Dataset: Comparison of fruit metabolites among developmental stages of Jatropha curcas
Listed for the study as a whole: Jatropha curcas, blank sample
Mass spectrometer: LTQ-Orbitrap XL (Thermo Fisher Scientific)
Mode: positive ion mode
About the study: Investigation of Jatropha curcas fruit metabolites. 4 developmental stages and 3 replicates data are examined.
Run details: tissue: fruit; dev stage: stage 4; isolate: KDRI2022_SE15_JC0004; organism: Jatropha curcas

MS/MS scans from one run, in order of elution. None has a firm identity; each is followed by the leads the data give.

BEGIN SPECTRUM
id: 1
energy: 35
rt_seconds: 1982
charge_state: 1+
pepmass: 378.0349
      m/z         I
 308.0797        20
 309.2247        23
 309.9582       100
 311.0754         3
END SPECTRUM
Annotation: Reads as inorganic or metal-containing ion. A better scan would help confirm this.

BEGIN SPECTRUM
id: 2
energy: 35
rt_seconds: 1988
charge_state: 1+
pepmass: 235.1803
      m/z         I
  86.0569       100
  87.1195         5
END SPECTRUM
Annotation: Best ion formula, uncertain: C14H23N2O+. Some main peaks are unassigned, so the spectrum may be mixed.

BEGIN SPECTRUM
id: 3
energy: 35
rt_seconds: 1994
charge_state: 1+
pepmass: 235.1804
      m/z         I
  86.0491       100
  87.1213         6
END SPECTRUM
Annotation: Best ion formula, uncertain: C14H23N2O+. Some main peaks are unassigned, so the spectrum may be mixed.

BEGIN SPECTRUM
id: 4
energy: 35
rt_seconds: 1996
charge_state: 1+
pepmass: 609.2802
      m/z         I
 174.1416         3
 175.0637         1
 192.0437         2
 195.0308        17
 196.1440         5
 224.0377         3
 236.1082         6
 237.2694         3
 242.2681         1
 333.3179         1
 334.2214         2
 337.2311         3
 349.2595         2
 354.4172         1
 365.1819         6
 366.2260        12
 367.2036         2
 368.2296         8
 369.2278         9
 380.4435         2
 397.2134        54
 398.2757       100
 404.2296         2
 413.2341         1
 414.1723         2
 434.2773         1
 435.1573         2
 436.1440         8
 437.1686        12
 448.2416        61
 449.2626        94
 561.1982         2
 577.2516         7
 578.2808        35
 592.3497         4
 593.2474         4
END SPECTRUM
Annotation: Best ion formula, uncertain: C33H41N2O9+.

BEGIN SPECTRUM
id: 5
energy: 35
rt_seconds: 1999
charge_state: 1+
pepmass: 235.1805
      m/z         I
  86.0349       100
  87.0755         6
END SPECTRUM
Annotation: Best ion formula, uncertain: C14H23N2O+. Some main peaks are unassigned, so the spectrum may be mixed.

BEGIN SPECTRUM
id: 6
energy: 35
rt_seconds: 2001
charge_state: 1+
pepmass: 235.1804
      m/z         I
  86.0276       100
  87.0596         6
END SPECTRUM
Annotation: Best ion formula, uncertain: C14H23N2O+. Some main peaks are unassigned, so the spectrum may be mixed.

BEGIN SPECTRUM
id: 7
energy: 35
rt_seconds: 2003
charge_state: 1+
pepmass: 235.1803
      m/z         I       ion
  86.0474       100
  87.0540         6 C3H7N2O+
END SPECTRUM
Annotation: Best ion formula, uncertain: C14H23N2O+.

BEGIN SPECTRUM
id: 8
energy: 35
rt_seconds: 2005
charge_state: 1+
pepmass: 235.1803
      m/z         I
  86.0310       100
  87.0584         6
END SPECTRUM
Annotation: Best ion formula, uncertain: C14H23N2O+. Some main peaks are unassigned, so the spectrum may be mixed.

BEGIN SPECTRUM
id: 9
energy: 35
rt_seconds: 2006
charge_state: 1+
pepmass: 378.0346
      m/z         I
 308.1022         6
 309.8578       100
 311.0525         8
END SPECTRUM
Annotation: Reads as inorganic or metal-containing ion. A better scan would help confirm this.

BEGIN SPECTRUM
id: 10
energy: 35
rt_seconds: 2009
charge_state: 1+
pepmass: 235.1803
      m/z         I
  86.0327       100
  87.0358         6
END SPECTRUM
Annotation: Best ion formula, uncertain: C14H23N2O+. Some main peaks are unassigned, so the spectrum may be mixed.

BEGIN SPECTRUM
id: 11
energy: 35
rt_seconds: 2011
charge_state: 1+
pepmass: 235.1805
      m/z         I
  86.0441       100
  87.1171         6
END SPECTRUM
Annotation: Best ion formula, uncertain: C14H23N2O+. Some main peaks are unassigned, so the spectrum may be mixed.

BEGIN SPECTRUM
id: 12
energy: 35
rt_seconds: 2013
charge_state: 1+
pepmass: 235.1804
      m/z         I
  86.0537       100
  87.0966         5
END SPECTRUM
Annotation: Best ion formula, uncertain: C14H23N2O+. Some main peaks are unassigned, so the spectrum may be mixed.

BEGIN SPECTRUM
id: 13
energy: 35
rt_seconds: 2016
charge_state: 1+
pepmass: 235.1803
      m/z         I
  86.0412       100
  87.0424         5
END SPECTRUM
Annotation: Best ion formula, uncertain: C14H23N2O+. Some main peaks are unassigned, so the spectrum may be mixed.

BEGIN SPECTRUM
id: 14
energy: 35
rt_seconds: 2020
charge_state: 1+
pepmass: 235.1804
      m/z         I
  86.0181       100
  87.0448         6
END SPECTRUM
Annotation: Best ion formula, uncertain: C14H23N2O+. Some main peaks are unassigned, so the spectrum may be mixed.

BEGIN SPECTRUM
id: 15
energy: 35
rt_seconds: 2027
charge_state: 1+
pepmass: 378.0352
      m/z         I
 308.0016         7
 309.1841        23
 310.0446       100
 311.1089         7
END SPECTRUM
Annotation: Reads as inorganic or metal-containing ion. A better scan would help confirm this.

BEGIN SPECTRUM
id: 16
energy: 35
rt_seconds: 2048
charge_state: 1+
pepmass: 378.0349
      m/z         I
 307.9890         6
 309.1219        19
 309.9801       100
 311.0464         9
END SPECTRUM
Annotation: Reads as inorganic or metal-containing ion. A better scan would help confirm this.
